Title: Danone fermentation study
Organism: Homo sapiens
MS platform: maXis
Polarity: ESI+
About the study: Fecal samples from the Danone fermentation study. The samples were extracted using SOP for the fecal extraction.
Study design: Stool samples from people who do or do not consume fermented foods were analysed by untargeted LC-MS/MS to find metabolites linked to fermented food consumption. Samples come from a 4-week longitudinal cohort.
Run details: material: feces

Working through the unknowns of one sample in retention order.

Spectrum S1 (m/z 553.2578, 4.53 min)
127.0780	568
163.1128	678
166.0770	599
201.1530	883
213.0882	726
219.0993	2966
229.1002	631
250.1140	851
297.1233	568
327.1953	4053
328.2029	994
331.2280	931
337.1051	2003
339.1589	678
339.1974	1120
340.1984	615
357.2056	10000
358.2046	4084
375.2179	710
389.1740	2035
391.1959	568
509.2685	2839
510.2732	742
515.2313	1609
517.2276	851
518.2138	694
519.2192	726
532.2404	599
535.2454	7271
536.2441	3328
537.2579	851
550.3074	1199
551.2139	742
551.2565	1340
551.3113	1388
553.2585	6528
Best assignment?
Precursor loses CO2 to 509.2685. By mass alone: 163.1128 C11H15O+.

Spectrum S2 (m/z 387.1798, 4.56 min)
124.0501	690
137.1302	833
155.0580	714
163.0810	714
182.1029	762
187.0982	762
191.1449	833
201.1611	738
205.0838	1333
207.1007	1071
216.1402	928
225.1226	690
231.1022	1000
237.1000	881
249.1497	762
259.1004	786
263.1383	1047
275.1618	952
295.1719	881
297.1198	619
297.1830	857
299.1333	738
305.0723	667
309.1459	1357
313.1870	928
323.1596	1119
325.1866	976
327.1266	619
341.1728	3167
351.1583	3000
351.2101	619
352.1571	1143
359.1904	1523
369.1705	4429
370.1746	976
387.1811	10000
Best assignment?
Composition C22H27O6+; not identified further.

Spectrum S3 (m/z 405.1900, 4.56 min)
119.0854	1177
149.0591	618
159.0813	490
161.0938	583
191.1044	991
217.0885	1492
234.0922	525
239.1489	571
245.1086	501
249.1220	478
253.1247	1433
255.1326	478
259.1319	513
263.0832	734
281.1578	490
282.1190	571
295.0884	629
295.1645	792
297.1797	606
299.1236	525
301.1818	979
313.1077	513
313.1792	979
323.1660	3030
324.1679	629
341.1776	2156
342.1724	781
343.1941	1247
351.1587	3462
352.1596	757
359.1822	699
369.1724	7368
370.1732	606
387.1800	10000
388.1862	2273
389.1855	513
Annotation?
Likely formula C22H28O7 ([M+H]+, ion C22H29O7+).
Peak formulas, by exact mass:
119.0854 = C9H11+
149.0591 = C9H9O2+
159.0813 = C11H11O+
239.1489 = C10H23O6+
259.1319 = C16H19O3+
301.1818 = C19H25O3+
313.1792 = C20H25O3+ loss of C2H4O4
323.1660 = C21H23O3+ loss of CH6O4
351.1587 = C22H23O4+ loss of 3 H2O
387.1800 = C22H27O6+ loss of H2O

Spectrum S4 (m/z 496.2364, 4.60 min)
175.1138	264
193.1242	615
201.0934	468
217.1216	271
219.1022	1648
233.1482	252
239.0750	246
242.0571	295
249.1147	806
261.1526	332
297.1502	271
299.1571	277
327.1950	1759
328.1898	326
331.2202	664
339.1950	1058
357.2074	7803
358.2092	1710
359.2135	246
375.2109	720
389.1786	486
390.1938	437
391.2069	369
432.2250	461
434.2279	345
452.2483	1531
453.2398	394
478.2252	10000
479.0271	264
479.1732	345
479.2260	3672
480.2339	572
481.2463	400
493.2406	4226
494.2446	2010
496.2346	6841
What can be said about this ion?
Likely formula C25H37NO7S ([M+H]+, ion C25H38NO7S+).
Peak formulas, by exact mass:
219.1022 = C13H15O3+
249.1147 = C11H21O4S+
327.1950 = C21H27O3+
339.1950 = C22H27O3+
357.2074 = C22H29O4+
389.1786 = C22H29O4S+
452.2483 = C24H38NO5S+ loss of CO2
478.2252 = C25H36NO6S+ loss of H2O
496.2346 = C25H38NO7S+ (precursor)

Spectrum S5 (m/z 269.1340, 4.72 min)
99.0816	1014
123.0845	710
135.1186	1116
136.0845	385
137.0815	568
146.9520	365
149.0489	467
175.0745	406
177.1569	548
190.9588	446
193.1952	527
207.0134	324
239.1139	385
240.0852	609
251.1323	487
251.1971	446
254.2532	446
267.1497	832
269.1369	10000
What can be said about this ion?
Best ion formula, uncertain: C12H22NaO5+. Another ion of the same compound would help confirm this.

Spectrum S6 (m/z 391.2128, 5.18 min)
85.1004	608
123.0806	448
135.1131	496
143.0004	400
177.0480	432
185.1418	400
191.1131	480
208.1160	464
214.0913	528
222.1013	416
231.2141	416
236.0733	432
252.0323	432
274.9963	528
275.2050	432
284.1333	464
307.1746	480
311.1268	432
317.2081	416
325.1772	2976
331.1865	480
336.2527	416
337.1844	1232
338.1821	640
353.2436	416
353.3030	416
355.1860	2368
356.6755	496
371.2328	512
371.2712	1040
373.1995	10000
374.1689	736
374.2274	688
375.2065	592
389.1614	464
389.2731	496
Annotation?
By mass alone: 85.1004 C6H13+. Ranked ion formulas (unconfirmed): C22H31O6+, score 0.26.

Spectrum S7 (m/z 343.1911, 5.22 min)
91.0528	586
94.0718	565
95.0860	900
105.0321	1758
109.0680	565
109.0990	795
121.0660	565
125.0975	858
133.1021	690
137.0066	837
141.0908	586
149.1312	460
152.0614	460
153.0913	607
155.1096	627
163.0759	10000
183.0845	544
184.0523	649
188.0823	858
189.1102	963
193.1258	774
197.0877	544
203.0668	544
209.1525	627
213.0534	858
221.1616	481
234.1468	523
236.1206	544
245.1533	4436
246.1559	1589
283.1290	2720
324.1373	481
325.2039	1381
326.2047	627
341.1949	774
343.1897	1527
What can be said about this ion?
Best ion formula, uncertain: C21H27O4+.
Peak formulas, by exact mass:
95.0860 = C7H11+
133.1021 = C10H13+
141.0908 = C8H13O2+
153.0913 = C9H13O2+
163.0759 = C10H11O2+
245.1533 = C16H21O2+ loss of C5H6O2
343.1897 = C21H27O4+ (precursor)

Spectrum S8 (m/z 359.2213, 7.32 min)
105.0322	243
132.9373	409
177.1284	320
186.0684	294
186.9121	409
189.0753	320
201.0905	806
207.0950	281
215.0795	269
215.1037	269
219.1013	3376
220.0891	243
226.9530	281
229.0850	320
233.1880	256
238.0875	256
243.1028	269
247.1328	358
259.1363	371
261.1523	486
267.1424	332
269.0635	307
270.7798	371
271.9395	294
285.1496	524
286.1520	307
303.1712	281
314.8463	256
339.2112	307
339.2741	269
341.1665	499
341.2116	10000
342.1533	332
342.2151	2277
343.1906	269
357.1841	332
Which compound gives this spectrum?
Best ion formula, uncertain: C22H31O4+. The call may need more than this one scan.
Peak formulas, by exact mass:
201.0905 = C13H13O2+
219.1013 = C13H15O3+
285.1496 = C18H21O3+ loss of C4H10O
341.2116 = C22H29O3+ loss of H2O

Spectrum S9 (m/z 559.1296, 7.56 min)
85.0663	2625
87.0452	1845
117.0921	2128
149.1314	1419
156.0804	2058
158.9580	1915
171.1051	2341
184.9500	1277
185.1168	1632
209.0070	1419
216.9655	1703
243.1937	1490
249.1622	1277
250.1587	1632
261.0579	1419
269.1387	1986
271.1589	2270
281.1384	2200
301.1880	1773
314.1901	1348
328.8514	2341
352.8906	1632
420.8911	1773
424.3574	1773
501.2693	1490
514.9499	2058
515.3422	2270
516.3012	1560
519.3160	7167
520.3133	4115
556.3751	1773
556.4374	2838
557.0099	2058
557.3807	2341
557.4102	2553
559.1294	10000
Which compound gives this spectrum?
By mass alone: 156.0804 C11H10N+, 117.0921 C6H13O2+.

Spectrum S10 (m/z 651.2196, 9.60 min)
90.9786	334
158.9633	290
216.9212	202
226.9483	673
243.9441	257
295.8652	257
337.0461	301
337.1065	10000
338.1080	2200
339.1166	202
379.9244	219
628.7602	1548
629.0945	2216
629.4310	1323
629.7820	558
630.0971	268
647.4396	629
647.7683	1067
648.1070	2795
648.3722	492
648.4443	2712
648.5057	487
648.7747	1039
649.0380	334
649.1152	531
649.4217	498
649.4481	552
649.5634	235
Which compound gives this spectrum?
Composition C36H36NaO10+; not identified further. Some main peaks are unassigned, so the spectrum may be mixed.

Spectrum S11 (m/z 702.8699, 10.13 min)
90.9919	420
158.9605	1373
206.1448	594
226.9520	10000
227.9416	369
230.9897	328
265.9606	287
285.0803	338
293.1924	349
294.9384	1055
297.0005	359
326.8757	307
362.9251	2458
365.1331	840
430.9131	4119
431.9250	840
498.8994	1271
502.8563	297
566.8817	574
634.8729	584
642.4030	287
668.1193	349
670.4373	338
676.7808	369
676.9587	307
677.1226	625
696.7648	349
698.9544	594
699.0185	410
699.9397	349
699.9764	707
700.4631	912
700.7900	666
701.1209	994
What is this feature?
Probably not a sample metabolite as such: salt cluster ion, C10H6O16F6Na9+.
